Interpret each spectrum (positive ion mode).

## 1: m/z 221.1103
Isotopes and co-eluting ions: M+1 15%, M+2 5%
[221.112,1.00](C12H17N2S+ precursor) [90.037,0.42](C3H8NS+) [71.991,0.38](C2H2NS+) [204.097,0.25]
What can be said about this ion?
[M+H]+ of C12H16N2S, probably Xylazine, Cc1cccc(C)c1NC1=NCCCS1. Likely class: Benzene and substituted derivatives. (p = 0.71). Retention time: 32.5 min. Energy setting: 53.
Candidates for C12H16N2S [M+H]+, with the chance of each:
  Xylazine, Cc1cccc(C)c1NC1=NCCCS1, p=0.71
  N-(2,5-dimethylphenyl)-5,6-dihydro-4H-1,3-thiazin-2-amine, Cc1ccc(C)c(NC2=NCCCS2)c1, p=0.03
  none of these, p=0.26

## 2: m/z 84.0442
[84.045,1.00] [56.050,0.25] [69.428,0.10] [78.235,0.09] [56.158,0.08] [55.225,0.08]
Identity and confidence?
Composition C4H6NO+; not identified further. This scan alone may not settle the call. The spectrum may be mixed. Retention time: 32.5 min. Energy setting: 53.

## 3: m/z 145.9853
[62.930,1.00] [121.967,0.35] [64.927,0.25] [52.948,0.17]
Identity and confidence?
Likely inorganic or metal-containing ion. (p = 0.80). Retention time: 32.5 min. Energy setting: 53.

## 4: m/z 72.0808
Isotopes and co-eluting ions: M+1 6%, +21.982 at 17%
[72.081,1.00](C4H10N+ precursor) [55.055,0.68](C4H7+ loss of NH3) [57.058,0.63] [56.050,0.17](C3H6N+ loss of CH4) [51.994,0.14] [50.165,0.13] [60.597,0.13] [59.743,0.12] [50.259,0.12]
Annotation?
C4H10N+; most likely C4H9N as [M+H]+. No structure assigned. (p = 0.86). Retention time: 32.6 min. Energy setting: 53.
Candidates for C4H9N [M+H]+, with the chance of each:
  Pyrrolidine, C1CCNC1, p=0.09
  butan-2-imine, CCC(C)=N, p=0.04
  2,3-dimethylaziridine, CC1NC1C, p=0.04
  N-methylprop-1-en-2-amine, C=C(C)NC, p=0.03
  2,2-dimethylaziridine, CC1(C)CN1, p=0.03
  none of these, p=0.77

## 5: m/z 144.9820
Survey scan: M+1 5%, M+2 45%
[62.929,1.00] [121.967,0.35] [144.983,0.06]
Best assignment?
Likely inorganic or metal-containing ion. (p = 0.80). Retention time: 32.6 min. Energy setting: 53.

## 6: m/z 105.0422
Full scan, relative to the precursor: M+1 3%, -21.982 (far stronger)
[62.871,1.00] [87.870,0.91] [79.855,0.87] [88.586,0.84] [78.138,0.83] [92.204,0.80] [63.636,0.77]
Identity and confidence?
Composition C4H6N2Na+; not identified further. This ion alone may not settle the call. Much of the strong signal is not assigned to this ion. Retention time: 32.6 min. Energy setting: 53.

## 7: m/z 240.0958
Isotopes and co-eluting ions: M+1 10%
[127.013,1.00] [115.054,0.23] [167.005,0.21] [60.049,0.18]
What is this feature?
Composition C13H17ClNO+; not identified further. What was isolated is the M+2 isotope of that ion. Retention time: 32.6 min. Energy setting: 53.

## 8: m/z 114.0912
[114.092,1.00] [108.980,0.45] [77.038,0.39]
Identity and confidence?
Tentative composition C6H12NO+. This scan alone may not settle the call. Retention time: 32.6 min. Energy setting: 53.

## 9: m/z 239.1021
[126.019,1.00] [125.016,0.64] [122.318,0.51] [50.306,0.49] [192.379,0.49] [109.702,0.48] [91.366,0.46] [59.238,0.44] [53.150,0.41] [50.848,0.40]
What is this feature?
Tentative composition C11H15N2O4+. This scan alone may not settle the call. Much of the strong signal is not assigned to this ion. Retention time: 32.6 min. Energy setting: 53.

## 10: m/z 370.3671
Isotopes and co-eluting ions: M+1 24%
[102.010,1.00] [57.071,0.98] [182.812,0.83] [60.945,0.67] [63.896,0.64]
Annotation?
Tentative composition C23H48NO2+. Much of the strong signal is not assigned to this ion. Retention time: 32.7 min. Energy setting: 53.

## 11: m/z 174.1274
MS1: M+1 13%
[158.097,1.00](C11H12N+ loss of CH4) [174.128,0.97](C12H16N+ precursor) [144.081,0.90](C10H10N+ loss of C2H6) [91.952,0.69]
What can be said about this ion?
C12H16N+; most likely C12H15N as [M+H]+. No structure assigned. (p = 0.78). Retention time: 32.7 min. Energy setting: 53.

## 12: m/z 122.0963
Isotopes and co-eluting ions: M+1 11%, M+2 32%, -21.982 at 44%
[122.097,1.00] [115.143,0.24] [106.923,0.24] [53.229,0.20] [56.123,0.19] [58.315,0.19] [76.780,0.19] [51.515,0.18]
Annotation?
Tentative composition C8H12N+. This scan alone may not settle the call. Much of the strong signal is not assigned to this ion. Retention time: 32.7 min. Energy setting: 53.

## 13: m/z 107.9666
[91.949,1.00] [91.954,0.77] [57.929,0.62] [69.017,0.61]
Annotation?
Likely inorganic or metal-containing ion. (p = 0.65) The spectrum may be mixed. Retention time: 32.8 min. Energy setting: 53.

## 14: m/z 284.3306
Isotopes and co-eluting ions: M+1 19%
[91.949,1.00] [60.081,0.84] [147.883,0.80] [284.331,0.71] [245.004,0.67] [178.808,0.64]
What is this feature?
Tentative composition C19H42N+. Much of the strong signal is not assigned to this ion. Retention time: 32.8 min. Energy setting: 53.

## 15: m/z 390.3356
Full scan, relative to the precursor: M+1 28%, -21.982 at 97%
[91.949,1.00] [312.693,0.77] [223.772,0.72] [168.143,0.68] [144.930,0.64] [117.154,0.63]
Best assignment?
Composition C25H44NO2+; not identified further. This scan alone may not settle the call. Much of the strong signal is not assigned to this ion. Retention time: 32.8 min. Energy setting: 53.

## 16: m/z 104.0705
[60.081,1.00](C3H10N+ loss of CO2) [58.066,0.61](C3H8N+ loss of CH2O2) [59.073,0.11] [94.897,0.06] [62.077,0.04]
Which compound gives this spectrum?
C4H10NO2+; most likely C4H9NO2 as [M+H]+. No structure assigned. (p = 0.74) The spectrum may be mixed. Retention time: 33.0 min. Energy setting: 53.

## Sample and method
Organism: Rattus norvegicus
Mass spectrometer: Thermo Q Exactive Orbitrap
Sample metadata: material: serum; time: 3 weeks treatment; treatment: vehicle (saline); health: chronic social isolation (depression model); chromatography: HILIC; SeQuant ZIC-HILIC (150 x 2.1mm,5um); group: Chronic social isolation
Study: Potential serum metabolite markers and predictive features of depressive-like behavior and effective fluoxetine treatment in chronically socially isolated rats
